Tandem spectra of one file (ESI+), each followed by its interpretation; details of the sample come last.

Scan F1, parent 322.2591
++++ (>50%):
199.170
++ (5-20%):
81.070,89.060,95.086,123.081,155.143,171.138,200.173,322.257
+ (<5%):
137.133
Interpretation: Ion formula C16H36NO5+; adduct and structure open. Much of the strong signal is not assigned to this ion. Observed at 3.9 min.

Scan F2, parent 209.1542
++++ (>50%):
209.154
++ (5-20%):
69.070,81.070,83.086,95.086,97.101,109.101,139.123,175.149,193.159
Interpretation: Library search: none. No confident formula. By mass alone: 139.123 C8H15N2+, 109.101 C8H13+, 97.101 C7H13+, 95.086 C7H11+, 83.086 C6H11+, 81.070 C6H9+, 69.070 C5H9+. Observed at 3.9 min.

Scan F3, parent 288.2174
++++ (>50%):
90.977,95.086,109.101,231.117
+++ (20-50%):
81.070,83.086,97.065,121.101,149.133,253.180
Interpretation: Ion formula C15H30NO4+; adduct and structure open. (p = 1.00). Observed at 3.9 min.
Annotated peaks: 253.180 C15H25O3+ loss of H2O + NH3; 149.133 C11H17+; 109.101 C8H13+; 97.065 C6H9O+; 95.086 C7H11+; 83.086 C6H11+; 81.070 C6H9+

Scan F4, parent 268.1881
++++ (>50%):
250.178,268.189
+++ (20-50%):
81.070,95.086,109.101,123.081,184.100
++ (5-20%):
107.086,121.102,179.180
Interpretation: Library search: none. Tentative formulas, best first: C13H27NNaO3+ (score 0.18, explains 82%). Precursor loses H2O to 250.178. Observed at 3.9 min.

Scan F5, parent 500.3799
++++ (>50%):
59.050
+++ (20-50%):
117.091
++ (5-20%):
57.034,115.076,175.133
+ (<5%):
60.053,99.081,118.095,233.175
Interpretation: Likely PPG (8), CC(O)COC(C)COC(C)COC(C)COC(C)COC(C)COC(C)COC(C)CO (C24H50O9, [M+NH4]+). (p = 0.72). Observed at 4.0 min.
Annotated peaks: 175.133 C9H19O3+; 117.091 C6H13O2+; 115.076 C6H11O2+; 59.050 C3H7O+; 57.034 C3H5O+
Possible structures for C24H50O9 [M+NH4]+ (probability): PPG (8), CC(O)COC(C)COC(C)COC(C)COC(C)COC(C)COC(C)COC(C)CO: 72%; CC(O)COC(C)COC(C)COC(C)COCC(C)OCC(C)OCC(C)OCC(C)O: 6%; not listed: 22%

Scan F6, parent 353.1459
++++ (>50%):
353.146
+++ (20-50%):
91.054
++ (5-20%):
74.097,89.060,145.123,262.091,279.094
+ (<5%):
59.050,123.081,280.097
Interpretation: Ion formula C25H22P+; adduct and structure open. Observed at 4.0 min.

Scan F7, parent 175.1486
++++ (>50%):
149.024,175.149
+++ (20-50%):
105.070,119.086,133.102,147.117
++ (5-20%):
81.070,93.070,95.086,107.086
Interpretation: Best ion formula, uncertain: C13H19+. A better scan would help confirm this. (p = 0.88). Observed at 4.0 min.
Annotated peaks: 175.149 precursor; 147.117 C11H15+ loss of C2H4; 133.102 C10H13+ loss of C3H6; 119.086 C9H11+ loss of C4H8; 107.086 C8H11+ loss of C5H8; 105.070 C8H9+ loss of C5H10; 95.086 C7H11+ loss of C6H8; 93.070 C7H9+ loss of C6H10; 81.070 C6H9+ loss of C7H10

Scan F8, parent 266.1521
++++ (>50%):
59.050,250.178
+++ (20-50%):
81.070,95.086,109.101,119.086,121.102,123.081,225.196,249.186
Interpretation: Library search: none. No confident formula. By mass alone: 123.081 C8H11O+, 119.086 C9H11+, 109.101 C8H13+, 95.086 C7H11+, 81.070 C6H9+, 59.050 C3H7O+. Observed at 4.0 min.

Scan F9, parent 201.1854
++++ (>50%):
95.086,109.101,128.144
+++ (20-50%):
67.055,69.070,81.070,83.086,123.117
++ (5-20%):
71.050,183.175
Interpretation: Ion C12H25O2+, likely [M+H]+ of C12H24O2; structure open. (p = 0.92). Observed at 4.0 min.
Annotated peaks: 183.175 C12H23O+ loss of H2O; 109.101 C8H13+ loss of C4H12O2; 95.086 C7H11+; 83.086 C6H11+; 81.070 C6H9+; 71.050 C4H7O+; 69.070 C5H9+; 67.055 C5H7+

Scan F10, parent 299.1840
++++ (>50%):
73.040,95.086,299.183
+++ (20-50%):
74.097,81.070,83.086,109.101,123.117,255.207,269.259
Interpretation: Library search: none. No confident formula. By mass alone: 109.101 C8H13+, 95.086 C7H11+, 83.086 C6H11+, 81.070 C6H9+, 74.097 C4H12N+, 73.040 C2H5N2O+. Observed at 4.0 min.

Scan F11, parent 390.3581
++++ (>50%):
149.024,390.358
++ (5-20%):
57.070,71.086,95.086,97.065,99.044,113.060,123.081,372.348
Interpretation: Best ion formula, uncertain: C22H48NO4+. (p = 0.88). Observed at 4.0 min.
Annotated peaks: 390.358 precursor; 372.348 C22H46NO3+ loss of H2O; 123.081 C8H11O+; 113.060 C6H9O2+; 99.044 C5H7O2+; 97.065 C6H9O+; 95.086 C7H11+; 71.086 C5H11+; 57.070 C4H9+

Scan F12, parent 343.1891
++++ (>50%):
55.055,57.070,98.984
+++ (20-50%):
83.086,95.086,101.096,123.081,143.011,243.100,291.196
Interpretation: Best ion formula, uncertain: C16H32KO5+. Another ion of the same compound would help confirm this. (p = 0.71). Observed at 4.0 min.
Annotated peaks: 243.100 C10H20KO4+; 143.011 C4H8KO3+; 123.081 C8H11O+; 101.096 C6H13O+; 98.984 C2H4KO2+; 95.086 C7H11+; 83.086 C6H11+; 57.070 C4H9+; 55.055 C4H7+

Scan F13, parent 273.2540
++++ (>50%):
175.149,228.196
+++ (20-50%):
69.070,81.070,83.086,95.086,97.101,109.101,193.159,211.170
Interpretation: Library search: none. Tentative formulas, best first: C15H33N2O2+ (score 0.22, explains 72%). Precursor loses C2H7N to 228.196. By mass alone: 109.101 C8H13+, 97.101 C7H13+, 95.086 C7H11+, 83.086 C6H11+, 81.070 C6H9+, 69.070 C5H9+. Observed at 4.1 min.

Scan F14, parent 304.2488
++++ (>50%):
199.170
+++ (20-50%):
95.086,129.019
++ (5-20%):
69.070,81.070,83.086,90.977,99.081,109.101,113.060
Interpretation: Ion C16H34NO4+, likely [M+NH4]+ of C16H30O4; structure open. (p = 0.73). Observed at 4.1 min.
Annotated peaks: 199.170 C12H23O2+; 113.060 C6H9O2+; 109.101 C8H13+; 99.081 C6H11O+; 95.086 C7H11+; 83.086 C6H11+; 81.070 C6H9+; 69.070 C5H9+

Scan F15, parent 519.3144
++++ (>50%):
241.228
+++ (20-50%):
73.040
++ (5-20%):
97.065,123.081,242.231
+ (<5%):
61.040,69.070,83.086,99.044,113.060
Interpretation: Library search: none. Tentative formulas, best first: C22H43N6O8+ (score 0.29, explains 92%). By mass alone: 123.081 C8H11O+, 97.065 C6H9O+, 73.040 C2H5N2O+. Observed at 4.1 min.

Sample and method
Acquired on: Q Exactive
Run type: blank
Title: U19 T1000 Serum Untargeted Metabolomics
